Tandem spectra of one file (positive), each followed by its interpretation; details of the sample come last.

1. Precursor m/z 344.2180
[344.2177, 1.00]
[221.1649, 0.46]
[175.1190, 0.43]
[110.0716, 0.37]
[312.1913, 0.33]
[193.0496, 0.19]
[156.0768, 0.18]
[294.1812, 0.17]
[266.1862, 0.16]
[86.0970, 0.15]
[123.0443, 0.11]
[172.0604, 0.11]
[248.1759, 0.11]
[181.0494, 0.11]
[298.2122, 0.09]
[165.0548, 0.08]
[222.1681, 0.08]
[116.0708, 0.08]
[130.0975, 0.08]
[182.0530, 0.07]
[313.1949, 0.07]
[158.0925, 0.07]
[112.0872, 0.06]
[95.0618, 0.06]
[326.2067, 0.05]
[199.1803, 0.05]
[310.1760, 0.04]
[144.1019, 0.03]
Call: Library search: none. No formula scored well. Losses from the precursor: CH4O to 312.1913, CH2O2 to 298.2122. Low-mass fragments fit 158.0925 C6H12N3O2+, 156.0768 C6H10N3O2+, 130.0975 C5H12N3O+, 123.0443 C7H7O2+, 116.0708 C5H10NO2+, 86.0970 C5H12N+. Eluted at 1.6 min.

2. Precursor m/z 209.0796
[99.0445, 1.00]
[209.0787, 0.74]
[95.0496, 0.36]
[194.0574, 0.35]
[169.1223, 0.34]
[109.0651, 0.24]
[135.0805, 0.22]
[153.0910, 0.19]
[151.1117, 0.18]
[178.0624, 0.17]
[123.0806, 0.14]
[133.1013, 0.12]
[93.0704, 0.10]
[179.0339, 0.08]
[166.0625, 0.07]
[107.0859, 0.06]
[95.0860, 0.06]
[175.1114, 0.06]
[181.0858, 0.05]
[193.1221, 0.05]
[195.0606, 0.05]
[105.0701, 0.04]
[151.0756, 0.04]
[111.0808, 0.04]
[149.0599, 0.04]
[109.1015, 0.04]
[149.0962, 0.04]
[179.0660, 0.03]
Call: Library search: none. No formula scored well. Losses from the precursor: C2H2O3 to 135.0805. Low-mass fragments fit 133.1013 C10H13+, 123.0806 C8H11O+, 109.0651 C7H9O+, 107.0859 C8H11+, 99.0445 C5H7O2+, 95.0860 C7H11+, 95.0496 C6H7O+, 93.0704 C7H9+. Eluted at 1.9 min.

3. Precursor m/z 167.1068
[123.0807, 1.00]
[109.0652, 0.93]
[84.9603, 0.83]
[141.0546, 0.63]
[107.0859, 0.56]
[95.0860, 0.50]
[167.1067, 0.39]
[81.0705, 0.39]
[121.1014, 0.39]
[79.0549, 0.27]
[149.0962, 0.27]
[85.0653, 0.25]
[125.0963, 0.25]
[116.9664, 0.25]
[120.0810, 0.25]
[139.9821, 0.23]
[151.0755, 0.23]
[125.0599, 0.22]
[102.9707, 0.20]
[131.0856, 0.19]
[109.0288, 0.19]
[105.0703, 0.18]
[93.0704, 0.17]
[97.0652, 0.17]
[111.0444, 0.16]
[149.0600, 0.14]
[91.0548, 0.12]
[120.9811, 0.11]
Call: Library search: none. No formula scored well. Losses from the precursor: H2O to 149.0962, C2H2O to 125.0963, CH2O2 to 121.1014, C2H4O2 to 107.0859. Low-mass fragments fit 149.0962 C10H13O+, 125.0963 C8H13O+, 125.0599 C7H9O2+, 123.0807 C8H11O+, 121.1014 C9H13+, 120.0810 C8H10N+, 111.0444 C6H7O2+, 109.0652 C7H9O+, 109.0288 C6H5O2+, 107.0859 C8H11+, 105.0703 C8H9+, 97.0652 C6H9O+, 95.0860 C7H11+, 93.0704 C7H9+, 91.0548 C7H7+, 85.0653 C5H9O+, 81.0705 C6H9+, 79.0549 C6H7+. Eluted at 1.5 min.

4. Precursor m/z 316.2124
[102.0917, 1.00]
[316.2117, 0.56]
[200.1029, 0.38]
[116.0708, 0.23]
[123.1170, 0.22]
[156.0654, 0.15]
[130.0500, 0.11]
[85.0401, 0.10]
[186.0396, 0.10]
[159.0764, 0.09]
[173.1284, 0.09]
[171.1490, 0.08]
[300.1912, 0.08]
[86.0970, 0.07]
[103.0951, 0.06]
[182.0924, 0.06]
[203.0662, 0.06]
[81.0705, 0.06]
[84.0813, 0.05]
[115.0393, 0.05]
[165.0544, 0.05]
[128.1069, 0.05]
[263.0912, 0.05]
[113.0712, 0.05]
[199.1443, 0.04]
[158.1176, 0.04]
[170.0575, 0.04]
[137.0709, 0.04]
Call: Ion C16H30NO5+, likely [M+H]+ of C16H29NO5; structure open. Estimated probability 0.81. Eluted at 1.7 min.
Possible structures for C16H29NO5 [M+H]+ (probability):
- 0.13 COC(=O)CCC(=O)OCCN1C(C)(C)CC(O)CC1(C)C
- 0.87 something else
Peak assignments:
- 81.0705 C6H9+
- 84.0813 C5H10N+
- 86.0970 C5H12N+
- 102.0917 C5H12NO+
- 115.0393 C5H7O3+
- 116.0708 C5H10NO2+
- 123.1170 C9H15+ loss of C7H15NO5
- 128.1069 C7H14NO+ loss of C9H16O4
- 130.0500 C5H8NO3+ loss of C11H22O2
- 156.0654 C7H10NO3+ loss of C9H20O2
- 165.0544 C9H9O3+ loss of C7H21NO2
- 316.2117 C16H30NO5+ (precursor)

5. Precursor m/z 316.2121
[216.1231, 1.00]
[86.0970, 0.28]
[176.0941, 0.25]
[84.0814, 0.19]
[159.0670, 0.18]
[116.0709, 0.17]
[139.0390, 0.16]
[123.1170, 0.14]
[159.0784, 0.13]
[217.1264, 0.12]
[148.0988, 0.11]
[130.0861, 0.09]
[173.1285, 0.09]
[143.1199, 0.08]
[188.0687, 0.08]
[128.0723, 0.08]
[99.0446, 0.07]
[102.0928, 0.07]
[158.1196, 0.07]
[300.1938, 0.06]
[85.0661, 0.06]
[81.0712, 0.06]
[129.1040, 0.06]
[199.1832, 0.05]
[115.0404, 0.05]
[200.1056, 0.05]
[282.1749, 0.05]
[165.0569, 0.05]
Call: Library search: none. Formula candidates: C16H30NO5+ (score 0.29, explains 56%). Low-mass fragments fit 123.1170 C9H15+, 116.0709 C5H10NO2+, 99.0446 C5H7O2+, 86.0970 C5H12N+, 84.0814 C5H10N+. Eluted at 1.5 min.

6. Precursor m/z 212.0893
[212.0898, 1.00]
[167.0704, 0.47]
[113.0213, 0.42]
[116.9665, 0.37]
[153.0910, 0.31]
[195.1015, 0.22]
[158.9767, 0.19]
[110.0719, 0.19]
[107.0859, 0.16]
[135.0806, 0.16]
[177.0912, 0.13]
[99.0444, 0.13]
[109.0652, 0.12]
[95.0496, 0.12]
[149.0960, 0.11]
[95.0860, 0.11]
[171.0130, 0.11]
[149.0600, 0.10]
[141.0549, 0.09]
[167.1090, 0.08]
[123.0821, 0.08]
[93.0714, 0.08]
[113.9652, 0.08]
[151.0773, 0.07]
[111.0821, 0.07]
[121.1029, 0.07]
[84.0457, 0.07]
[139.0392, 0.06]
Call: Best ion formula, uncertain: C8H15NNaO4+. Eluted at 1.6 min.

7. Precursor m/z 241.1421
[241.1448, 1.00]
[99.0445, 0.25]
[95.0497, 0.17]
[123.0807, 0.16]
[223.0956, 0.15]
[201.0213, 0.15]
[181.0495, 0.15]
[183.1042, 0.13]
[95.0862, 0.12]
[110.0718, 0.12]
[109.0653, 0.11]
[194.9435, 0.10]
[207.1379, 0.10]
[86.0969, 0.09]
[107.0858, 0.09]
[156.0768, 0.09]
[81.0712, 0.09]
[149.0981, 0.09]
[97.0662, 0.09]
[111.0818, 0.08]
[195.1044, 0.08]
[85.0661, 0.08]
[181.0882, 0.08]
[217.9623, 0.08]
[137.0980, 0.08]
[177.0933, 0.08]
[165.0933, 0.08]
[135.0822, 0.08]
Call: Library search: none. No formula scored well. Low-mass fragments fit 156.0768 C6H10N3O2+, 123.0807 C8H11O+, 109.0653 C7H9O+, 107.0858 C8H11+, 99.0445 C5H7O2+, 95.0497 C6H7O+, 86.0969 C5H12N+. Eluted at 1.5 min.

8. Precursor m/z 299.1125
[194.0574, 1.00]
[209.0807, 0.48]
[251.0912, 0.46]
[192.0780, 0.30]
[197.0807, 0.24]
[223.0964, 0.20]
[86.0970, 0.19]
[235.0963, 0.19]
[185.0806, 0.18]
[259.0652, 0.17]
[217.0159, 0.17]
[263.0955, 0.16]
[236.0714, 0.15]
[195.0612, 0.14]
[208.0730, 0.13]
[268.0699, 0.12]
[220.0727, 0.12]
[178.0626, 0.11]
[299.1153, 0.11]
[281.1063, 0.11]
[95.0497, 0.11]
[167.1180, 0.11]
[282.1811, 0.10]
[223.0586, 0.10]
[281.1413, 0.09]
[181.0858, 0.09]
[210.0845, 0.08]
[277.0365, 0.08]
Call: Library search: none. No formula scored well. Losses from the precursor: CH5N to 268.0699, CH2O2 + H2O to 235.0963. Low-mass fragments fit 95.0497 C6H7O+, 86.0970 C5H12N+. Eluted at 1.9 min.

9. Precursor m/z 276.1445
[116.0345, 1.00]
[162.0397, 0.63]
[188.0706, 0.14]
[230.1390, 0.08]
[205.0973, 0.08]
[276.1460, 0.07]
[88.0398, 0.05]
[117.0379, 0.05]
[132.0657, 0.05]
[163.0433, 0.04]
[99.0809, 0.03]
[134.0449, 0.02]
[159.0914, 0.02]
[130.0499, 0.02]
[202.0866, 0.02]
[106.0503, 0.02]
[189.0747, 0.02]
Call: Best ion formula, uncertain: C12H22NO6+. Estimated probability 0.69. Eluted at 1.7 min.
Peak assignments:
- 88.0398 C3H6NO2+ loss of C9H16O4
- 116.0345 C4H6NO3+ loss of C8H16O3
- 132.0657 C5H10NO3+ loss of C7H12O3
- 162.0397 C5H8NO5+ loss of C7H14O
- 188.0706 C11H10NO2+ loss of CH12O4
- 230.1390 C11H20NO4+ loss of CH2O2
- 276.1460 C12H22NO6+ (precursor)

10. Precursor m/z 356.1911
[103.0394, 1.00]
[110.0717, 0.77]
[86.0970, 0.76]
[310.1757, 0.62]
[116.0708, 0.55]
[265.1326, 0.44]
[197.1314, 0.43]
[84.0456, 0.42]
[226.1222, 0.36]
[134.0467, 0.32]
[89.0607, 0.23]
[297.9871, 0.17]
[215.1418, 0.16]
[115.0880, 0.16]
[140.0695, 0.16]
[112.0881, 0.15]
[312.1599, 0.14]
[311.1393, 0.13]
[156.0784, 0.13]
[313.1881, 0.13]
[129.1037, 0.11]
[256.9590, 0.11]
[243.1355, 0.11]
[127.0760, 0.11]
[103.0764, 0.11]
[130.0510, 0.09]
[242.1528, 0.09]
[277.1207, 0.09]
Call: Best ion formula, uncertain: C14H30NO9+. This spectrum alone may not be enough to confirm it. Eluted at 1.5 min.

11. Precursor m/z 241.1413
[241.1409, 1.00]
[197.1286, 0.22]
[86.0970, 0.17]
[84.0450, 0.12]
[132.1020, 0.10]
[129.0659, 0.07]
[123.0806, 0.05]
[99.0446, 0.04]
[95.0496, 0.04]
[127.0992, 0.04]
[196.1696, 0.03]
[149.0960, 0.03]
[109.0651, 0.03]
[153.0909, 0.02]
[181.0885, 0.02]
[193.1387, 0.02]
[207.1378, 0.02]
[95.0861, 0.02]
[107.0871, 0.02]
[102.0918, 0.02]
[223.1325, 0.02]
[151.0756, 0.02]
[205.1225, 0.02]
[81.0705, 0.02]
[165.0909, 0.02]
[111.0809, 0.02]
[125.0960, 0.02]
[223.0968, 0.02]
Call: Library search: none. No formula scored well. Low-mass fragments fit 132.1020 C6H14NO2+, 102.0918 C5H12NO+, 86.0970 C5H12N+. Eluted at 1.9 min.

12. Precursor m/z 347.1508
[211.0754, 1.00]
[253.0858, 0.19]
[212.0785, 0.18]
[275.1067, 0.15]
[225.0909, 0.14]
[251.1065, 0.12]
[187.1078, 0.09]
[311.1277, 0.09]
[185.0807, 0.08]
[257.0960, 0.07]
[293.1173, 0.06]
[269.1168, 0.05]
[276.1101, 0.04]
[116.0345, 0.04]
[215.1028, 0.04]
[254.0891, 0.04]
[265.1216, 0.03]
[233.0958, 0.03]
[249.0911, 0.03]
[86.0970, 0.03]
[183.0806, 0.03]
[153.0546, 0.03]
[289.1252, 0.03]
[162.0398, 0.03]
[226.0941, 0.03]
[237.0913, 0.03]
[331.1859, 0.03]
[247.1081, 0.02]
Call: Tentatively Oc1ccc2cc1-c1cc(ccc1O)CC(O)C(O)CC(O)C(O)C2 or a related isomer (C19H22O6, [M+H]+). Estimated probability 0.51. Eluted at 1.9 min.
Possible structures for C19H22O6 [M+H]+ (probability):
- 0.35 Oc1ccc2cc1-c1cc(ccc1O)CC(O)C(O)CC(O)C(O)C2
- 0.11 Oc1ccc2cc1-c1cc(ccc1O)CC(O)C(O)C(O)CC(O)C2
- 0.54 something else
Peak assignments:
- 185.0807 C9H13O4+ loss of C10H10O2
- 211.0754 C14H11O2+ loss of C5H12O4
- 225.0909 C15H13O2+ loss of C4H10O4
- 251.1065 C17H15O2+ loss of C2H8O4
- 253.0858 C16H13O3+ loss of C3H10O3
- 257.0960 C19H13O+ loss of H10O5
- 269.1168 C17H17O3+ loss of C2H6O3
- 275.1067 C19H15O2+ loss of H8O4
- 293.1173 C19H17O3+ loss of 3 H2O
- 311.1277 C19H19O4+ loss of 2 H2O

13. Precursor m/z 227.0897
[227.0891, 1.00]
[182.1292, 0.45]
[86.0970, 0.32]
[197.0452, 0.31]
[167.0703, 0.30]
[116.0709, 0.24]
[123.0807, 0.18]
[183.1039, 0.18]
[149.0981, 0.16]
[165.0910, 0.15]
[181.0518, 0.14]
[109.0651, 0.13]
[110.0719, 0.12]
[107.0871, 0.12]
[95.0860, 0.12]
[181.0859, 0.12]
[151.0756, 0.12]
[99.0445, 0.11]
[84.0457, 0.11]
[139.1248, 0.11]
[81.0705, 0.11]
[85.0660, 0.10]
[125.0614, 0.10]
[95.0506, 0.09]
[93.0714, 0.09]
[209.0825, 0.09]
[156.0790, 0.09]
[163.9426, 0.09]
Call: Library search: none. No formula scored well. Low-mass fragments fit 116.0709 C5H10NO2+, 99.0445 C5H7O2+, 95.0860 C7H11+, 81.0705 C6H9+. Eluted at 1.5 min.

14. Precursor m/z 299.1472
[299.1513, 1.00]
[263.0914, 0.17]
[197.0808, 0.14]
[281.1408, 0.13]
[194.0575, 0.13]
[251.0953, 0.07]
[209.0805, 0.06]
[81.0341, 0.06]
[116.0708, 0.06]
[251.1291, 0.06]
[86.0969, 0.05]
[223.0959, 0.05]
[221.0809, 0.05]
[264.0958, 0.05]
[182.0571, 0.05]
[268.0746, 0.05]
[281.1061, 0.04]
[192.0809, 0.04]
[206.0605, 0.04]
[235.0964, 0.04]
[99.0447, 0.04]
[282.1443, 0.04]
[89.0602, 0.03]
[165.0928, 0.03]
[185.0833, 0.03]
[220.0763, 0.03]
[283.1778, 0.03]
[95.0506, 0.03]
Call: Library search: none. No formula scored well. Low-mass fragments fit 116.0708 C5H10NO2+, 99.0447 C5H7O2+, 89.0602 C4H9O2+, 86.0969 C5H12N+, 81.0341 C5H5O+. Eluted at 1.7 min.

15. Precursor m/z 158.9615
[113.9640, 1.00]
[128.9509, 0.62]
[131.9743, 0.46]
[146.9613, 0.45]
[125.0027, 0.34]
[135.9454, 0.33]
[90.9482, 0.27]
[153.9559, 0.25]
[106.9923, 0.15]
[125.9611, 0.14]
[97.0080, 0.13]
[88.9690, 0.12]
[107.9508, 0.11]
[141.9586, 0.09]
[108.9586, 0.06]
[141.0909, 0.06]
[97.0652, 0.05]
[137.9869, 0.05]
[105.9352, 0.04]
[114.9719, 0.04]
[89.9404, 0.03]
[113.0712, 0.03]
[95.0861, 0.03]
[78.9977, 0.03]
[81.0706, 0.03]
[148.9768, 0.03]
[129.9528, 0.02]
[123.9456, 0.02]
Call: Likely inorganic or metal-containing ion. Estimated probability 0.80. Eluted at 1.5 min.

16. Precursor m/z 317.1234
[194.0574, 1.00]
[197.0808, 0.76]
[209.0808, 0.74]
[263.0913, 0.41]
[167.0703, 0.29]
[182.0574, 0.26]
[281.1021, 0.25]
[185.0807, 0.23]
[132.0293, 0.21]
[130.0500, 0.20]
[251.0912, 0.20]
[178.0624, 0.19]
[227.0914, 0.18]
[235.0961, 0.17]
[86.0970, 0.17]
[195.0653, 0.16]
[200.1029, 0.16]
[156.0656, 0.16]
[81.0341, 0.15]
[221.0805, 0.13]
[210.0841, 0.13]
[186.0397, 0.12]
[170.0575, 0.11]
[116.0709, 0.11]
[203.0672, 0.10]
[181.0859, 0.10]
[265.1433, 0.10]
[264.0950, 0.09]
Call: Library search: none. No formula scored well. Losses from the precursor: 2 H2O to 281.1021, 3 H2O to 263.0913, C5H8O4 to 185.0807. Low-mass fragments fit 130.0500 C5H8NO3+, 116.0709 C5H10NO2+, 86.0970 C5H12N+, 81.0341 C5H5O+. Eluted at 1.9 min.

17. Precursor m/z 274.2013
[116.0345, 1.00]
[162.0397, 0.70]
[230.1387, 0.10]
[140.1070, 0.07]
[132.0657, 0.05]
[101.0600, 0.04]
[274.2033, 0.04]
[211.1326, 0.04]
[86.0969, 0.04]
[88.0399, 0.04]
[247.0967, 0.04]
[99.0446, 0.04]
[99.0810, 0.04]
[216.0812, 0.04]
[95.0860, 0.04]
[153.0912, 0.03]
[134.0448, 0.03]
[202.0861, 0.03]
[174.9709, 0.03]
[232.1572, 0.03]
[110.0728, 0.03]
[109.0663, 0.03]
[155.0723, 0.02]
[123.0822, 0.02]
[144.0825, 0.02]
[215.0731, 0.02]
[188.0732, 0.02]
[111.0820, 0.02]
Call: Best ion formula, uncertain: C14H28NO4+. This scan alone may not settle the call. Estimated probability 0.73. Eluted at 1.8 min.
Peak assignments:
- 101.0600 C5H9O2+ loss of C9H19NO2
- 211.1326 C12H19O3+ loss of C2H9NO
- 230.1387 C11H20NO4+ loss of C3H8
- 274.2033 C14H28NO4+ (precursor)

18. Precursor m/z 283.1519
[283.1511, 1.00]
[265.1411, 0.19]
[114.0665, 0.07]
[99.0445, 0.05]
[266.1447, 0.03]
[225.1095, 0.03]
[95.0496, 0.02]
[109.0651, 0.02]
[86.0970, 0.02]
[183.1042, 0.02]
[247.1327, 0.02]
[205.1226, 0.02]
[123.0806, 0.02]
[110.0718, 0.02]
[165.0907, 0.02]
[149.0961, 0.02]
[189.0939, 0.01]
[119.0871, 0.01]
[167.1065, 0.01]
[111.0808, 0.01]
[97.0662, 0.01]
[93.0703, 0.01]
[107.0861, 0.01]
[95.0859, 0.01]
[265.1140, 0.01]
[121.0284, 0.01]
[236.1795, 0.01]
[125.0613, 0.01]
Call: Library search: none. No formula scored well. Losses from the precursor: H2O to 265.1411. Low-mass fragments fit 111.0808 C7H11O+, 107.0861 C8H11+, 99.0445 C5H7O2+, 95.0859 C7H11+, 93.0703 C7H9+, 86.0970 C5H12N+. Eluted at 1.9 min.

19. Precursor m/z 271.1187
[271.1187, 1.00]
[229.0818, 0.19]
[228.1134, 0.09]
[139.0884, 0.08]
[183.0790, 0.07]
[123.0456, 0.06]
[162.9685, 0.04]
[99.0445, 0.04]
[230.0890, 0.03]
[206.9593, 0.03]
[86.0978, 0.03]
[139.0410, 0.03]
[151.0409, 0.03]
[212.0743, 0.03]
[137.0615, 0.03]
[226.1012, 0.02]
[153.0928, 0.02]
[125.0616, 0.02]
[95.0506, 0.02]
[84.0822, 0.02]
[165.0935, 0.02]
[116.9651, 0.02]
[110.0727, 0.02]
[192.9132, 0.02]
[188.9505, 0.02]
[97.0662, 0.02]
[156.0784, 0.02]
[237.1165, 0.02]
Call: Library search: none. No formula scored well. Losses from the precursor: HNCO to 228.1134, C6H10O4 to 125.0616. Low-mass fragments fit 99.0445 C5H7O2+. Eluted at 1.6 min.

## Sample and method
Source: Homo sapiens
Instrument: Q Exactive
Preparation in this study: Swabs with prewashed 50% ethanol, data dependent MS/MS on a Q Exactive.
Material: skin or object surface swab
Extract: 50% ethanol swab
Study: MS Group 4 Person 4.1 through 4.4
MassIVE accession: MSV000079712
